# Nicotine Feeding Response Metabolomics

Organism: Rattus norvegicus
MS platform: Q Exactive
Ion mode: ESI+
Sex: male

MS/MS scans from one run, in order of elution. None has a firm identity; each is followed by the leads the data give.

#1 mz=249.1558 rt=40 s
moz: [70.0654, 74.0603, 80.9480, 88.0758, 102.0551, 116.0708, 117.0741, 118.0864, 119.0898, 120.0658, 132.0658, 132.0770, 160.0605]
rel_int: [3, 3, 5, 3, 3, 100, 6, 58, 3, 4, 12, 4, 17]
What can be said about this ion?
Ranked ion formulas (unconfirmed): C9H21N4O4+ 0.68. The first would be C9H20N4O4 as [M+H]+. Under C9H21N4O4+: fragments: 160.0605 C6H10NO4+, 132.0658 C5H10NO3+, 120.0658 C4H10NO3+, 118.0864 C5H12NO2+, 116.0708 C5H10NO2+. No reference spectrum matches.

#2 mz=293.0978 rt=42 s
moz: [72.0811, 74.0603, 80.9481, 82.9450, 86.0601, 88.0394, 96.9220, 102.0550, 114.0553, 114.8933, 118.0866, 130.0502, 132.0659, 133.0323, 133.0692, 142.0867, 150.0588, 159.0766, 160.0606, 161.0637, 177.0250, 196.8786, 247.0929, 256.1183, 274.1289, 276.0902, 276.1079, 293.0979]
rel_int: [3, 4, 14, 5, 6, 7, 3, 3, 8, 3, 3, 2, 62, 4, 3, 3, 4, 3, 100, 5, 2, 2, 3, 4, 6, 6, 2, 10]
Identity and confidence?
Tentatively EDTA, O=C(O)CN(CCN(CC(=O)O)CC(=O)O)CC(=O)O (C10H16N2O8, [M+H]+).
Peaks:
74.0603 = C3H8NO+
86.0601 = C4H8NO+
88.0394 = C3H6NO2+
114.0553 = C5H8NO2+
132.0659 = C5H10NO3+
160.0606 = C6H10NO4+
293.0979 = precursor
Possible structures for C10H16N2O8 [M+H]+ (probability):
EDTA, O=C(O)CN(CCN(CC(=O)O)CC(=O)O)CC(=O)O: 0.63
something else: 0.37

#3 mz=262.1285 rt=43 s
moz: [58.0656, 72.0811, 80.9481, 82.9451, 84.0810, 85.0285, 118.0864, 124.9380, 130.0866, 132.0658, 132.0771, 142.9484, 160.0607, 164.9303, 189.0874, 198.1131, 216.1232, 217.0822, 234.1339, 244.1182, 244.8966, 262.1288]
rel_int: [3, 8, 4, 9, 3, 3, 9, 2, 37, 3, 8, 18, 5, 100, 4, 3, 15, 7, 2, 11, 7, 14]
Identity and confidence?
The ion is C11H20NO6+. A better scan would help confirm this. Some main peaks are unassigned, so the spectrum may be mixed.

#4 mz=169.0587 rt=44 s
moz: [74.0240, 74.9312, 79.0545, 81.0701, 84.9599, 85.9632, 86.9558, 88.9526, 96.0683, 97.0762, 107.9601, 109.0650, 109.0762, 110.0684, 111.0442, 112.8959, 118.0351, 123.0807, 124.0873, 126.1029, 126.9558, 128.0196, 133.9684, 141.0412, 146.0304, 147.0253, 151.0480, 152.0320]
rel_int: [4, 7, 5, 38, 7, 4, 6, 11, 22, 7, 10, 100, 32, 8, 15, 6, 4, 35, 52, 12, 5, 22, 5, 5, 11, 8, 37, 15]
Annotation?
Tentative composition C5H10N2NaO3+. Some main peaks are unassigned, so the spectrum may be mixed.

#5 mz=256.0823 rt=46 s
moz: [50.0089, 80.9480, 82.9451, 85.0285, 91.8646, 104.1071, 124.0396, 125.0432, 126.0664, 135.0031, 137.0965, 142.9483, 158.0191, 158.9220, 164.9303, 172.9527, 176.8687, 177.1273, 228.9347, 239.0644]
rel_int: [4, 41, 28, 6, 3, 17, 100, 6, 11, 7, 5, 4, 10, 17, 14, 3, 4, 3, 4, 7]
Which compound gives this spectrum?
Ion C11H14NO6+, likely [M+H]+ of C11H13NO6; structure open.

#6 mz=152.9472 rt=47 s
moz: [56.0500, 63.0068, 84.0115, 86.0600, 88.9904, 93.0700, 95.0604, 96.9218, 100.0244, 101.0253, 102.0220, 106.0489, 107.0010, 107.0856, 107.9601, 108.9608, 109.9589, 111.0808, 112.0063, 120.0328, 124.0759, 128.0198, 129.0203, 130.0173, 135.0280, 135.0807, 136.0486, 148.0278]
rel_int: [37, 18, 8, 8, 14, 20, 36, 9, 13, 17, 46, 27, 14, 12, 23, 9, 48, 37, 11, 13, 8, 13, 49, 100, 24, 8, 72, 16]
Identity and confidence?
No formula scored well. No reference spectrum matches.

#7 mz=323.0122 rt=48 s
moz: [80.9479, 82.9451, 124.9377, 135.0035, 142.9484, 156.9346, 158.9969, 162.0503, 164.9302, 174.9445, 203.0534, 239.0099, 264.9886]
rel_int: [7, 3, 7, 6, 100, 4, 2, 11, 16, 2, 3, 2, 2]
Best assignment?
Likely inorganic or metal-containing ion.

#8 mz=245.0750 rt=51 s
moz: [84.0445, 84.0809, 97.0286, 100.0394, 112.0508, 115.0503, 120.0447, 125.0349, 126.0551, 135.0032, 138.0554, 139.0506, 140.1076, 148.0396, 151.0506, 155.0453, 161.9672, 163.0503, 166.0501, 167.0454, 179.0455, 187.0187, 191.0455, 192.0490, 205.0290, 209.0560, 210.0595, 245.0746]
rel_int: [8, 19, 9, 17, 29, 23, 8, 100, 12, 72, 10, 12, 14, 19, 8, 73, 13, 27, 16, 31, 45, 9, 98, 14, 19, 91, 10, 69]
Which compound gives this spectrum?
Tentative composition C7H14N2NaO6+. Another ion of the same compound would help confirm this.

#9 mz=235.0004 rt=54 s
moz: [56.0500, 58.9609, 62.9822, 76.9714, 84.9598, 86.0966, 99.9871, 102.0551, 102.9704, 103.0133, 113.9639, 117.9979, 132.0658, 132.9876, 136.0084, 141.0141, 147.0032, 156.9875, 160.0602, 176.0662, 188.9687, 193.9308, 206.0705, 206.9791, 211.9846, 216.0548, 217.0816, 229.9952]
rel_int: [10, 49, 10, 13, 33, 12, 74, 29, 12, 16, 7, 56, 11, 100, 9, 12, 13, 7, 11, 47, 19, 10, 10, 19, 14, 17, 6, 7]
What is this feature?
Likely inorganic or metal-containing ion. A better scan would help confirm this.

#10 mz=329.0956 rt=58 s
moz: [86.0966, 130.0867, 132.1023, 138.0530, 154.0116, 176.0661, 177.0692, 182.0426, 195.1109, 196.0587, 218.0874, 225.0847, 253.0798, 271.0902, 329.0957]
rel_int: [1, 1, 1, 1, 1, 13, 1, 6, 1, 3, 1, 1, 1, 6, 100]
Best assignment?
Ion C11H18N2NaO8+, likely [M+Na]+ of C11H18N2O8; structure open. Class: Carboxylic acids and derivatives.
Peaks:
86.0966 = C5H12N+
130.0867 = C6H12NO2+
132.1023 = C6H14NO2+
138.0530 = C5H9NNaO2+
154.0116 = C4H5NNaO4+
182.0426 = C6H9NNaO4+
195.1109 = C8H16N2NaO2+
196.0587 = C7H11NNaO4+
225.0847 = C8H14N2NaO4+
253.0798 = C9H14N2NaO5+
271.0902 = C9H16N2NaO6+
329.0957 = precursor
Possible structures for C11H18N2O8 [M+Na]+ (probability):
O=C(O)CN(CCCN(CC(=O)O)CC(=O)O)CC(=O)O: 0.21
CC(CN(CC(=O)O)CC(=O)O)N(CC(=O)O)CC(=O)O: 0.10
something else: 0.69

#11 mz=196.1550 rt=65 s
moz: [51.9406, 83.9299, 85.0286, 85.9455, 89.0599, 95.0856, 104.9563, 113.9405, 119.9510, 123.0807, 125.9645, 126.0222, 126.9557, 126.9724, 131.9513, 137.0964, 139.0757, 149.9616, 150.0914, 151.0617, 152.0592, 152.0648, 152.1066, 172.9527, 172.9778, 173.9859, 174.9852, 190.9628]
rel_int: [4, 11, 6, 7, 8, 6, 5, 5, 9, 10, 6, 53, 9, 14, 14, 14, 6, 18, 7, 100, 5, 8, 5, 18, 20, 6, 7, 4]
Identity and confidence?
No formula scored well. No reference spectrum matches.

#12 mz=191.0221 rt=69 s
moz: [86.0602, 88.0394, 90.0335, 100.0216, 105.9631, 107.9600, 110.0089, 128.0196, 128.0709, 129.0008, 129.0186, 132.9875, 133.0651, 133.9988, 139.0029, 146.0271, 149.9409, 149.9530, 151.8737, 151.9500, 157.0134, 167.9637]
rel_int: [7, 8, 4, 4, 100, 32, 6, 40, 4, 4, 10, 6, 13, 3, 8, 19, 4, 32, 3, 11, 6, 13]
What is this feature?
Tentative composition C7H8KN2O2+. Another ion of the same compound would help confirm this. Some main peaks are unassigned, so the spectrum may be mixed.

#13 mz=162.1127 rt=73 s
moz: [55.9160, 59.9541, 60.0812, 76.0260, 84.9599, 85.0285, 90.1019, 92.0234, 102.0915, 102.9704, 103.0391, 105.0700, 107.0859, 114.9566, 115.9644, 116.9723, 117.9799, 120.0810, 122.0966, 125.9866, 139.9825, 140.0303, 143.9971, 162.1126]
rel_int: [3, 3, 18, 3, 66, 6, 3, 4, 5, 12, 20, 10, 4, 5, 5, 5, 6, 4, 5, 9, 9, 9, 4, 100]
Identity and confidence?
The ion is C7H16NO3+.

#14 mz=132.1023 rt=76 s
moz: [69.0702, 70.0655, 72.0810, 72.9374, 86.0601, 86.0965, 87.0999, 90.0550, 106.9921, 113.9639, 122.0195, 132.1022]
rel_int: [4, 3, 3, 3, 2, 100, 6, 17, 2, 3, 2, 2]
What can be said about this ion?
[M+H]+ of C6H13NO2; a weak lead is Leucine, CC(C)CC(N)C(=O)O or something close to it.
Peaks:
69.0702 = C5H9+
86.0965 = C5H12N+
90.0550 = C3H8NO2+
132.1022 = precursor
Possible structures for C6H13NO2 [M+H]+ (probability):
Leucine, CC(C)CC(N)C(=O)O: 0.54
Isoleucine, CCC(C)C(N)C(=O)O: 0.06
something else: 0.40

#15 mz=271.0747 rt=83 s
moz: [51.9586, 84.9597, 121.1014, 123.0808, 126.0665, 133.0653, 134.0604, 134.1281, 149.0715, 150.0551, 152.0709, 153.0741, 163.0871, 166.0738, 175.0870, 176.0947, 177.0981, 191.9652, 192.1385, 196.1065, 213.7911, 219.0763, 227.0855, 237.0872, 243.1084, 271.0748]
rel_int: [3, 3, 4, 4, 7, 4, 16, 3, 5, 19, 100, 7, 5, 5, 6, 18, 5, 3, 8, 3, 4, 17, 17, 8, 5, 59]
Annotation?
Tentatively Cc1ncc(CO)c(C2NC(C(=O)O)CS2)c1O (C11H14N2O4S, [M+H]+).
Peaks:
123.0808 = C8H11O+
133.0653 = C9H9O+
134.0604 = C8H8NO+
149.0715 = C8H9N2O+
150.0551 = C8H8NO2+
152.0709 = C8H10NO2+
163.0871 = C9H11N2O+
175.0870 = C10H11N2O+
176.0947 = C10H12N2O+•
219.0763 = C11H11N2O3+
227.0855 = C10H15N2O2S+
237.0872 = C11H13N2O4+
271.0748 = precursor
Possible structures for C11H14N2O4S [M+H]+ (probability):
Cc1ncc(CO)c(C2NC(C(=O)O)CS2)c1O: 0.53
Cc1ncc(CO)c(C=NC(CS)C(=O)O)c1O (in silico): 0.07
something else: 0.40
